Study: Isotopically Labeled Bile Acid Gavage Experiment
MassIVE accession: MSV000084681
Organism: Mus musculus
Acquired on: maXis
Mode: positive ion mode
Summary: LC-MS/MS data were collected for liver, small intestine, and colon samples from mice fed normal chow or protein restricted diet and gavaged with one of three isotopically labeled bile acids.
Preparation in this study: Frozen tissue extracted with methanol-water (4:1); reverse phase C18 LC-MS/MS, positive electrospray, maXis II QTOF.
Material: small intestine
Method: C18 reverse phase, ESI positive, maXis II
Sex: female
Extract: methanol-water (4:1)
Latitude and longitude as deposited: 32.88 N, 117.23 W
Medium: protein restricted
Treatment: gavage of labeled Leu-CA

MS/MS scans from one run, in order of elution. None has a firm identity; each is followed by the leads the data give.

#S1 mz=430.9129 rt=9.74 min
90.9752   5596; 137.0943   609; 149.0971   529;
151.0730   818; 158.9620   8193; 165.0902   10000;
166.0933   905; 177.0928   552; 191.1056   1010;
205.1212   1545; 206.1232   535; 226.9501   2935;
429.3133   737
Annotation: Likely salt cluster ion: C6O6F9Na4+. (p = 0.85)

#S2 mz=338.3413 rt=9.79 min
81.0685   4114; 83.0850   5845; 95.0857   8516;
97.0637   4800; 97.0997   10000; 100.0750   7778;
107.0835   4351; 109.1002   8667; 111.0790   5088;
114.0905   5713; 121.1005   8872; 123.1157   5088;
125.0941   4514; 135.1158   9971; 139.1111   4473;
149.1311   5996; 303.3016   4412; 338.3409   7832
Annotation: C22H44NO+; most likely C22H43NO as [M+H]+. No structure assigned. Likely class: Fatty Acyls. (p = 0.97).
Fragment ions: 81.0685 C6H9+ | 83.0850 C6H11+ | 95.0857 C7H11+ | 97.0637 C6H9O+ | 97.0997 C7H13+ | 100.0750 C5H10NO+ | 109.1002 C8H13+ | 111.0790 C7H11O+ | 114.0905 C6H12NO+ | 121.1005 C9H13+ | 123.1157 C9H15+ | 135.1158 C10H15+ | 139.1111 C9H15O+ | 149.1311 C11H17+ | 303.3016 C22H39+ (loss of H2O + NH3) | 338.3409 C22H44NO+ (precursor)

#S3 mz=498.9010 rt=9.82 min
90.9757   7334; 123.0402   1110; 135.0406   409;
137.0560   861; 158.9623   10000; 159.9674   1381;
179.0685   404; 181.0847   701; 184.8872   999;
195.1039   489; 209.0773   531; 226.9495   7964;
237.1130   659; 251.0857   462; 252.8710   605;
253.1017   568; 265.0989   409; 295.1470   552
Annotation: Likely salt cluster ion: C7H3O10F6Na6+. (p = 0.96)

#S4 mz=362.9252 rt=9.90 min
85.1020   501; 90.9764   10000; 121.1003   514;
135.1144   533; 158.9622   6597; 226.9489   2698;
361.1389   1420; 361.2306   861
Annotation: Reads as inorganic or metal-containing ion. (p = 0.80)

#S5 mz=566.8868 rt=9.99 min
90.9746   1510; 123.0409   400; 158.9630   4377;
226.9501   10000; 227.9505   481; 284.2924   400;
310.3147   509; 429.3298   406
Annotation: Reads as inorganic or metal-containing ion. (p = 0.80)

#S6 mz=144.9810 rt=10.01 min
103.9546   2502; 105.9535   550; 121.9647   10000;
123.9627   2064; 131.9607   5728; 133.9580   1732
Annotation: Reads as inorganic or metal-containing ion. (p = 0.80)

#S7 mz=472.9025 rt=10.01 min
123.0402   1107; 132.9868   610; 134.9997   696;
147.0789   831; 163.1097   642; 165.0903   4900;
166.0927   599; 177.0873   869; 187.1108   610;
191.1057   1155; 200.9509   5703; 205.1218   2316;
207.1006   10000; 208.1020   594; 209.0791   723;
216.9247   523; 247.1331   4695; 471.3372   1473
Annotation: Reads as inorganic or metal-containing ion. This scan alone may not settle the call. (p = 0.66)

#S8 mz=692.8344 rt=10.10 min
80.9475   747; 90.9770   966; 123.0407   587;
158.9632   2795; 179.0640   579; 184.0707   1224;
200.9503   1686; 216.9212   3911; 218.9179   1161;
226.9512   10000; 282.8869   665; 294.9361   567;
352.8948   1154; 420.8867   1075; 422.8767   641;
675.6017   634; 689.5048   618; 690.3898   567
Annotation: Reads as inorganic or metal-containing ion. (p = 0.80)

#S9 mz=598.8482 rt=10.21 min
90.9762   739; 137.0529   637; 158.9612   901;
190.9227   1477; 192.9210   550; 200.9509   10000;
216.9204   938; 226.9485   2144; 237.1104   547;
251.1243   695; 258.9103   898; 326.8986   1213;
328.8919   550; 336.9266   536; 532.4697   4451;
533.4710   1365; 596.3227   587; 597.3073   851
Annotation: Reads as inorganic or metal-containing ion. (p = 0.80)

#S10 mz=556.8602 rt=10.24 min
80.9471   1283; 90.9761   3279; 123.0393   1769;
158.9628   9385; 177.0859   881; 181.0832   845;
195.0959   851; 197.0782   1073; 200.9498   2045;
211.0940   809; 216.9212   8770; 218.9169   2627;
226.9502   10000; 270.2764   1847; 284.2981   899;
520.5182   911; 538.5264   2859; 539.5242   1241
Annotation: Reads as inorganic or metal-containing ion. (p = 0.80)

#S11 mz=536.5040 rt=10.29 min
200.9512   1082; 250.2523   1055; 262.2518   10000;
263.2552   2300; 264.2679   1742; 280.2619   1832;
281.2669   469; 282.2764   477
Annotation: A weak lead: Cer 34:2;O2, C34H65NO3, [M+H]+. (p = 0.53).
Fragment ions: 250.2523 C17H32N+ | 262.2518 C18H32N+ | 264.2679 C18H34N+ | 280.2619 C18H34NO+ | 282.2764 C18H36NO+

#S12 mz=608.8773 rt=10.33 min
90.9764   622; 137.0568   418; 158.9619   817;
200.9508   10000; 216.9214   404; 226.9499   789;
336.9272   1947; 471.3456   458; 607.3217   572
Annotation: Reads as inorganic or metal-containing ion. (p = 0.80)

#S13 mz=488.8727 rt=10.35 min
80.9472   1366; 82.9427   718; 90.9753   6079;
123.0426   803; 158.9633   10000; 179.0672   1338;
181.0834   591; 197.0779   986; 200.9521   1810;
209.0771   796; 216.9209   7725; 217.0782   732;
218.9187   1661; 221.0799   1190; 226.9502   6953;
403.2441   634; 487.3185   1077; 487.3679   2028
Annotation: Reads as inorganic or metal-containing ion. (p = 0.80)

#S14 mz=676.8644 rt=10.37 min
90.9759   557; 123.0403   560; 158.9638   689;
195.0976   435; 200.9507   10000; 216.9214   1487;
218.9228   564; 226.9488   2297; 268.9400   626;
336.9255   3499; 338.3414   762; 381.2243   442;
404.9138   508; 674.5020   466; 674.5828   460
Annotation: Reads as inorganic or metal-containing ion. (p = 0.80)

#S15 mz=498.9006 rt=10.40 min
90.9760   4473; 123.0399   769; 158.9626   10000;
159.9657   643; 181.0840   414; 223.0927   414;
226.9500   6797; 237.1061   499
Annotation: Likely salt cluster ion: C7H7O14Na8+. (p = 0.64)

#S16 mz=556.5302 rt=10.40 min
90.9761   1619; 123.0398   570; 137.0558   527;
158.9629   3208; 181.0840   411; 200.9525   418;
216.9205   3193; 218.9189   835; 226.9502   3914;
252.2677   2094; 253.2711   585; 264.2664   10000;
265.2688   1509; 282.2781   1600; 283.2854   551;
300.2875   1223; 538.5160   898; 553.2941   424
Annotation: A weak lead: Cer 34:0;O3, C34H69NO4, [M+H]+. (p = 0.67).
Fragment ions: 252.2677 C17H34N+ | 264.2664 C18H34N+ | 282.2781 C18H36NO+ | 300.2875 C18H38NO2+ | 538.5160 C34H68NO3+ (loss of H2O)

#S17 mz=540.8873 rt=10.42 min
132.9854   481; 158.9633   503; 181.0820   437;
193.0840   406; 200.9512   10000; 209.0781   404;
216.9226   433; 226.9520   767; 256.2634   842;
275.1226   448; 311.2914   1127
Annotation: Reads as inorganic or metal-containing ion. (p = 0.80)

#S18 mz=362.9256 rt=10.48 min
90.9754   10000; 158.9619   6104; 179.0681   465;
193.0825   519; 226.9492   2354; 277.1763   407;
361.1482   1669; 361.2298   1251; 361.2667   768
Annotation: Reads as inorganic or metal-containing ion. (p = 0.80)

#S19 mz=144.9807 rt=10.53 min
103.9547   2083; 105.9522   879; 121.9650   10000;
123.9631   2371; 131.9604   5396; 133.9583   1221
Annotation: Reads as inorganic or metal-containing ion. (p = 0.80)

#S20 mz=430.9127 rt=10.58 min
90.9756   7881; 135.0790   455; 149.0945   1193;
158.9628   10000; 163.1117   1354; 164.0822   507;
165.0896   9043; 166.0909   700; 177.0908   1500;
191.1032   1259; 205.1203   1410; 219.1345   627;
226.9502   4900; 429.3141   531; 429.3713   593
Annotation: Likely salt cluster ion: C6O6F9Na4+. (p = 0.85)

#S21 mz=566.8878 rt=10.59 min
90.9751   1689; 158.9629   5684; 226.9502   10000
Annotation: Reads as inorganic or metal-containing ion. (p = 0.80)

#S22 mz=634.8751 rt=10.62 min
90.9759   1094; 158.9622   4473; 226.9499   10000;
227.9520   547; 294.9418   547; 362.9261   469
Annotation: Reads as inorganic or metal-containing ion. (p = 0.80)

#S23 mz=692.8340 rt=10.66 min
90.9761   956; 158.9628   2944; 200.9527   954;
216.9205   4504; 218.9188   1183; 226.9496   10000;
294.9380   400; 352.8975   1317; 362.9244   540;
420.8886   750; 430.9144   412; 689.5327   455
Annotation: Reads as inorganic or metal-containing ion. (p = 0.80)

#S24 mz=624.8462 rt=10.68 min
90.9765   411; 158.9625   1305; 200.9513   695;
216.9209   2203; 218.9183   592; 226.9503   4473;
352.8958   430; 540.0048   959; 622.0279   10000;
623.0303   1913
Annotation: Reads as inorganic or metal-containing ion. This scan alone may not settle the call. (p = 0.78)

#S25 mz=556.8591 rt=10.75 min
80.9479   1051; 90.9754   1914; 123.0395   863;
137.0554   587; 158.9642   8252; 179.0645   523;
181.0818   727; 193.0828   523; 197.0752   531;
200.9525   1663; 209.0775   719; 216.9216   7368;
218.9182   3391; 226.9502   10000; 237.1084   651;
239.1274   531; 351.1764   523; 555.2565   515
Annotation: Reads as inorganic or metal-containing ion. (p = 0.80)
